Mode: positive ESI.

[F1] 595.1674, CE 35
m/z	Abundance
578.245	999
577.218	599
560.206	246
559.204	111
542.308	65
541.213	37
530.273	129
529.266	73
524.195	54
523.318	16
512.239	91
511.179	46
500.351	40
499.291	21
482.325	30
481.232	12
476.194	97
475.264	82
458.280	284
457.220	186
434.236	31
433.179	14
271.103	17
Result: Ion formula probably C27H31O15+. A better scan would help confirm this. Much of the strong signal is not assigned to this ion. tR 36.9 min.

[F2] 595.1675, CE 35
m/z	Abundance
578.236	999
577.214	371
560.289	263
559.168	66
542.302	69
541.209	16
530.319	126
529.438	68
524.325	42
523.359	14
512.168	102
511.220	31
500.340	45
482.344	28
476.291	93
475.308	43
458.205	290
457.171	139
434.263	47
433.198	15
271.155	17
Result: Ion formula probably C27H31O15+. A better scan would help confirm this. Much of the strong signal is not assigned to this ion. tR 37.0 min.

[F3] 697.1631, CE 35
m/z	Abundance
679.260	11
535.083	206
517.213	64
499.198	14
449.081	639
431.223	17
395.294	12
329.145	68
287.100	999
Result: Candidate ion formulas, none certain: C34H30N2NaO13+ (93% of fragment height). tR 37.3 min.

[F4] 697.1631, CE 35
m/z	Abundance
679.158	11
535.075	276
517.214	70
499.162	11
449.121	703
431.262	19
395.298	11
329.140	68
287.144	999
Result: Candidate ion formulas, none certain: C34H30N2NaO13+ (90% of fragment height). tR 37.3 min.

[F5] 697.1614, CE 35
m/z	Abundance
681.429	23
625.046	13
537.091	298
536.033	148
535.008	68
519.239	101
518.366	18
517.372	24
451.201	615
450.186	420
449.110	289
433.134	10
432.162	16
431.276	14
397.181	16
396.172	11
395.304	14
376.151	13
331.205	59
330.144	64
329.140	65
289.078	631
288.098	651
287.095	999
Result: Candidate ion formulas, none certain: C22H39N2O19P2+ (93% of fragment height). tR 37.4 min.

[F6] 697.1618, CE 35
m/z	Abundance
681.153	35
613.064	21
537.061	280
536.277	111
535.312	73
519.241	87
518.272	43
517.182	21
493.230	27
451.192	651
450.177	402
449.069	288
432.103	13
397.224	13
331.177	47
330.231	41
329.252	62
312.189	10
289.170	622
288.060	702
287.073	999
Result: Candidate ion formulas, none certain: C22H39N2O19P2+ (85% of fragment height). tR 37.4 min.

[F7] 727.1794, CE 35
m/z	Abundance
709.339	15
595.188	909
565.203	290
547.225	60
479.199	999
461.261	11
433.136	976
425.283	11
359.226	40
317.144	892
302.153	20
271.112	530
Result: Candidate ion formulas, none certain: C23H40N2O22P+ (96% of fragment height). tR 37.6 min.

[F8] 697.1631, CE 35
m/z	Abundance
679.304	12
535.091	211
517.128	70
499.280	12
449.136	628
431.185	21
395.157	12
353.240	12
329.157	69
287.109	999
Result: Candidate ion formulas, none certain: C34H30N2NaO13+ (90% of fragment height). tR 37.7 min.

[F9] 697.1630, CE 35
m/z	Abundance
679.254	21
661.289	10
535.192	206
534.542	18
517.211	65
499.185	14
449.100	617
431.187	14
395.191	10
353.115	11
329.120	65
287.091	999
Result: Candidate ion formulas, none certain: C29H34N2O16P+ (89% of fragment height). tR 37.7 min.

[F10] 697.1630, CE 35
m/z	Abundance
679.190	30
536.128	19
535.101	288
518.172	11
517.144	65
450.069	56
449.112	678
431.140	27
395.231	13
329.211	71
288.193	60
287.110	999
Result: Candidate ion formulas, none certain: C34H30N2NaO13+ (93% of fragment height). tR 37.7 min.

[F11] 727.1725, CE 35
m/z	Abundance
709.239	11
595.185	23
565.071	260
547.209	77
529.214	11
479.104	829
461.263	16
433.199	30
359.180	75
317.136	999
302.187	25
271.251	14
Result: Candidate ion formulas, none certain: C23H41N2O20P2+ (97% of fragment height). tR 37.7 min.

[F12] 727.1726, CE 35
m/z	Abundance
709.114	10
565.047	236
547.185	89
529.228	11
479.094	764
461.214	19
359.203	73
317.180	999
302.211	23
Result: Candidate ion formulas, none certain: C23H41N2O20P2+ (97% of fragment height). tR 38.2 min.

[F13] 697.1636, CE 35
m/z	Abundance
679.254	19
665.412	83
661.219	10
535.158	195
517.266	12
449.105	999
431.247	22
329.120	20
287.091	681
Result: Candidate ion formulas, none certain: C34H30N2NaO13+ (75% of fragment height). tR 38.2 min.

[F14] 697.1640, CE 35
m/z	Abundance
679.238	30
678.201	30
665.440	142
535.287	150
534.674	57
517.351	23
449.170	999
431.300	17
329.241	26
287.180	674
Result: Candidate ion formulas, none certain: C27H37O19S+ (50% of fragment height). tR 38.2 min.

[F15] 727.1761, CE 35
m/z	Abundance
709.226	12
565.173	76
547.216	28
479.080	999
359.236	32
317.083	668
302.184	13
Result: Candidate ion formulas, none certain: C33H37NaO15P+ (96% of fragment height). tR 38.5 min.

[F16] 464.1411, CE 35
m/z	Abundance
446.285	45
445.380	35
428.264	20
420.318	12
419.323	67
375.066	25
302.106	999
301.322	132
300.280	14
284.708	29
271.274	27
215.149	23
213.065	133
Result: No confident match or formula. tR 38.5 min.

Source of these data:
Listed for the study as a whole: Petroselinum crispum, blank sample
Acquired on: LTQ-FT (Thermo Fisher Scientific)
Sample: treatment: cultivation shelf grown, 34S labeled; organism: Petroselinum crispum; tissue: shoot; cultivar: Paramount
Title: LC-MS analysis of parsley
